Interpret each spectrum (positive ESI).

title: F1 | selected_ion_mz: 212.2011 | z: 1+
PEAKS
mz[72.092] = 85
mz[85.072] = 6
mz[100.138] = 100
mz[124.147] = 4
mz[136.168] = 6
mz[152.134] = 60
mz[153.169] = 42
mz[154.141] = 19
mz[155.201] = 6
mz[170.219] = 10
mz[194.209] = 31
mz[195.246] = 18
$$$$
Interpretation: Ion formula probably C13H26NO+. This scan alone may not settle the call. Eluted at 1892 s.

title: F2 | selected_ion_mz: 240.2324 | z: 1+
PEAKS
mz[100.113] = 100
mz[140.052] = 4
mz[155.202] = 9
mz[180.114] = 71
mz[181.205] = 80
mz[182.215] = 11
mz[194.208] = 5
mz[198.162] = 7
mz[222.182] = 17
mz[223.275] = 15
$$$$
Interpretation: Ion formula probably C15H30NO+. Eluted at 1894 s.

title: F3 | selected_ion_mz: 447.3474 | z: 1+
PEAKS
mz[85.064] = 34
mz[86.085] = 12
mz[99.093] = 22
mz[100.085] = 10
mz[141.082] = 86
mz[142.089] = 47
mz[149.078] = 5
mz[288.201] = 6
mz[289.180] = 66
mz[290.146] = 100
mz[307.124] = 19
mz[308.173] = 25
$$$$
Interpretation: C28H47O4+; most likely C28H46O4 as [M+H]+. No structure assigned. Some main peaks are unassigned, so the spectrum may be mixed. Eluted at 1900 s.

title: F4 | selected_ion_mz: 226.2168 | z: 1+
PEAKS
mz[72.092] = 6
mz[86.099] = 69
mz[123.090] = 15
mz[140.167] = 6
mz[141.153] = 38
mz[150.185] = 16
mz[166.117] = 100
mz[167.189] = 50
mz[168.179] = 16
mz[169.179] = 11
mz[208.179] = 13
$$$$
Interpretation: Ion formula probably C14H28NO+. This scan alone may not settle the call. Eluted at 1900 s.

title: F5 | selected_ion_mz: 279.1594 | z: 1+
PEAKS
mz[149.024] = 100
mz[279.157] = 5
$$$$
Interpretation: C16H23O4+; most likely C16H22O4 as [M+H]+. No structure assigned. Likely class: Benzene and substituted derivatives. Eluted at 1907 s.
Fragment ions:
- 149.024 = C8H5O3+
- 279.157 = precursor
Chance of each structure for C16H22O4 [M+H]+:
- Dibutyl phthalate, CCCCOC(=O)c1ccccc1C(=O)OCCCC 0.30
- Diisobutyl phthalate, CC(C)COC(=O)c1ccccc1C(=O)OCC(C)C 0.07
- Octyl hydrogen phthalate, CCCCCCCCOC(=O)c1ccccc1C(=O)O 0.07
- not listed 0.56

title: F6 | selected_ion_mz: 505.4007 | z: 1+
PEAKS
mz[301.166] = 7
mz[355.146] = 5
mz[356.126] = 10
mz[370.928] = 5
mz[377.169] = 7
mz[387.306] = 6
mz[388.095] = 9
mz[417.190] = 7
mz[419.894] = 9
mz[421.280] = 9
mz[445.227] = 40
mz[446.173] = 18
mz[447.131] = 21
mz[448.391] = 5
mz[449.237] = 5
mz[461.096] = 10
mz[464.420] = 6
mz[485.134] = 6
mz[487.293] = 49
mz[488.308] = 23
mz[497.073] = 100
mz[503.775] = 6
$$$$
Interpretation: Ion formula probably C30H53N2O4+. This scan alone may not settle the call. Some main peaks are unassigned, so the spectrum may be mixed. Eluted at 1909 s.

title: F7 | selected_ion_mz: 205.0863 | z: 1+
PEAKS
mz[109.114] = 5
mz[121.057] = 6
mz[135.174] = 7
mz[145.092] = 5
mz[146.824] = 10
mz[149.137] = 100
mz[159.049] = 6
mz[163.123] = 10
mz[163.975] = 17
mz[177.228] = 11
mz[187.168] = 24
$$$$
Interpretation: Composition C12H13O3+; not identified further. This scan alone may not settle the call. Some main peaks are unassigned, so the spectrum may be mixed. Eluted at 1916 s.

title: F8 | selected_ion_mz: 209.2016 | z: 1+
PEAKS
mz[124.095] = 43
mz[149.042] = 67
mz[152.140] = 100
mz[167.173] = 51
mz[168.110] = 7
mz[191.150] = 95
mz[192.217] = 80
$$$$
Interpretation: Ion formula probably C13H25N2+. This scan alone may not settle the call. Eluted at 1921 s.

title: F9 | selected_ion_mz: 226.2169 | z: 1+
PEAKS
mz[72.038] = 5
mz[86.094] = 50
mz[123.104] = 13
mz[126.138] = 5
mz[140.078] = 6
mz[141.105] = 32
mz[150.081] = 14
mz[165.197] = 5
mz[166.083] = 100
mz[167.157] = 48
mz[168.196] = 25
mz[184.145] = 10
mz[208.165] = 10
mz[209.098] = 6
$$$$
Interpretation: Ion formula probably C14H28NO+. This scan alone may not settle the call. Eluted at 1923 s.

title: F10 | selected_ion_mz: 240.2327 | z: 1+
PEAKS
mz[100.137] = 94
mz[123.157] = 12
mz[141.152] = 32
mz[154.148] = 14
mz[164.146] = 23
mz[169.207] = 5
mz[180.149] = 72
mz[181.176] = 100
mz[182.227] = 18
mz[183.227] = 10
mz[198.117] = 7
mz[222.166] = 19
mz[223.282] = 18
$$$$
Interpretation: Ion formula probably C15H30NO+. This scan alone may not settle the call. Eluted at 1928 s.

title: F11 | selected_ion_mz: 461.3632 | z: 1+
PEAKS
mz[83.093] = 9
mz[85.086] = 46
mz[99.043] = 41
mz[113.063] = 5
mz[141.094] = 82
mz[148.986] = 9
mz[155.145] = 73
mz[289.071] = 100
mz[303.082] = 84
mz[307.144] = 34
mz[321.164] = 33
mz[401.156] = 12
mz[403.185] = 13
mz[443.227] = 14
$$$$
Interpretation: Ion formula probably C29H49O4+. Another ion of the same compound would help confirm this. Some main peaks are unassigned, so the spectrum may be mixed. Eluted at 1939 s.

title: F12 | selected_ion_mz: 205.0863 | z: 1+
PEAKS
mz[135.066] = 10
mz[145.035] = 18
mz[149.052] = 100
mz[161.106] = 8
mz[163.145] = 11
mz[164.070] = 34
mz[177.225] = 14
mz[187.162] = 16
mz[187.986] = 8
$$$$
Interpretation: Ion formula probably C12H13O3+. This scan alone may not settle the call. Some main peaks are unassigned, so the spectrum may be mixed. Eluted at 1972 s.

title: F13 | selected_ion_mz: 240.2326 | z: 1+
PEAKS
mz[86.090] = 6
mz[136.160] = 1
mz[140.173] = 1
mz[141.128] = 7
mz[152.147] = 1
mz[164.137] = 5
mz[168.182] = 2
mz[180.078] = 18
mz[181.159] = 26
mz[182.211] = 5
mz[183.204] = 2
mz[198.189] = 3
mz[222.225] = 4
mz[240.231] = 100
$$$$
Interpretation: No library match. No confident formula. Precursor loses C3H9N to 181.159. Low-mass fragments fit 141.128 C9H17O+. Eluted at 1983 s.

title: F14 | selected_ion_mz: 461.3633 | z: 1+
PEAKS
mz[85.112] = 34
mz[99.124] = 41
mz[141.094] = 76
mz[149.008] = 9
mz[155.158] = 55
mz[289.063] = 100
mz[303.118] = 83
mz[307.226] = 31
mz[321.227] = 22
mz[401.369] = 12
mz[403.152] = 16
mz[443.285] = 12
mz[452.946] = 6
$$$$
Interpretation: Ion formula probably C29H49O4+. Another ion of the same compound would help confirm this. Some main peaks are unassigned, so the spectrum may be mixed. Eluted at 1985 s.

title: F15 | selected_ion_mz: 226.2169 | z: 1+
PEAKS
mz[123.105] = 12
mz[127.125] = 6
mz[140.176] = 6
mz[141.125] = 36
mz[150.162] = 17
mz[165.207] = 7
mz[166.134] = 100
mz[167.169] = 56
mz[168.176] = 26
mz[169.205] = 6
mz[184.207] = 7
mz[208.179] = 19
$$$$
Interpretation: Ion formula probably C14H28NO+. This scan alone may not settle the call. Eluted at 1990 s.

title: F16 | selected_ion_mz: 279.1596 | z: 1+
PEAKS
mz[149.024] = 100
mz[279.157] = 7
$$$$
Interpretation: C16H23O4+; most likely C16H22O4 as [M+H]+. No structure assigned. Likely class: Benzene and substituted derivatives. Eluted at 1997 s.
Fragment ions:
- 149.024 = C8H5O3+
- 279.157 = precursor
Chance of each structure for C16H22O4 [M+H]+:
- Dibutyl phthalate, CCCCOC(=O)c1ccccc1C(=O)OCCCC 0.30
- Diisobutyl phthalate, CC(C)COC(=O)c1ccccc1C(=O)OCC(C)C 0.07
- Octyl hydrogen phthalate, CCCCCCCCOC(=O)c1ccccc1C(=O)O 0.07
- not listed 0.56

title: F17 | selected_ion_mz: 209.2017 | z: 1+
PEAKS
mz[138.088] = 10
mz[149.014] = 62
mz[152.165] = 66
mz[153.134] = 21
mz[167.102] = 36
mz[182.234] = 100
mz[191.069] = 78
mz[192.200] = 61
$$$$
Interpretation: Ion formula probably C13H25N2+. This scan alone may not settle the call. Eluted at 2001 s.

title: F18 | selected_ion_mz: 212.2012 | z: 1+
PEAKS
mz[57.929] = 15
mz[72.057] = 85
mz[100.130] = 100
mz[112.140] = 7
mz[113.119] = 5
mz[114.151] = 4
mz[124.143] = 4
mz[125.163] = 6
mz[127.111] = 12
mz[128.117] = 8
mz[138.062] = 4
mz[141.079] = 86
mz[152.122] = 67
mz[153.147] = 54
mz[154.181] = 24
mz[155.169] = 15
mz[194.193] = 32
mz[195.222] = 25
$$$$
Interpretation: Ion formula probably C13H26NO+. Eluted at 2005 s.

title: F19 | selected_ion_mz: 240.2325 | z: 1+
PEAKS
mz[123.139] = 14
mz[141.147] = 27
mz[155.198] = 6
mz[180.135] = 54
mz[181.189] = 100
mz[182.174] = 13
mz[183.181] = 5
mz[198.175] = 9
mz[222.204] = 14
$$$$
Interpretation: Ion formula probably C15H30NO+. This scan alone may not settle the call. Eluted at 2007 s.

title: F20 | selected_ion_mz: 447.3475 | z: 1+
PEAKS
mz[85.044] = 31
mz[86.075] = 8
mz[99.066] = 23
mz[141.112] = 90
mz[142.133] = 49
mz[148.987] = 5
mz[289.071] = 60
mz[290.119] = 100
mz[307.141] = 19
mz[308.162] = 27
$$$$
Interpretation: Ion formula probably C28H47O4+. This scan alone may not settle the call. Some main peaks are unassigned, so the spectrum may be mixed. Eluted at 2012 s.

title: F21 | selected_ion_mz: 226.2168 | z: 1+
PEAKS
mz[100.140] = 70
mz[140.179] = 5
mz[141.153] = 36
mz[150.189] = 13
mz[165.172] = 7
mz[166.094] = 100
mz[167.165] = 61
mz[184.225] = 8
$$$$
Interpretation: Ion formula probably C14H28NO+. This scan alone may not settle the call. Eluted at 2013 s.

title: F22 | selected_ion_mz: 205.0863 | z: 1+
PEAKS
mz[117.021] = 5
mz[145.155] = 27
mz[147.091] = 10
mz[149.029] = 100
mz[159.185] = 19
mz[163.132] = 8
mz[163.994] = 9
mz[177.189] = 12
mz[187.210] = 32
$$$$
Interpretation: Ion formula probably C12H13O3+. This scan alone may not settle the call. Some main peaks are unassigned, so the spectrum may be mixed. Eluted at 2017 s.

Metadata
Mass spectrometer: LTQ Velos ETD
Run type: pooled QC
Method: LC-MS/MS lipidomics, positive mode
Dataset: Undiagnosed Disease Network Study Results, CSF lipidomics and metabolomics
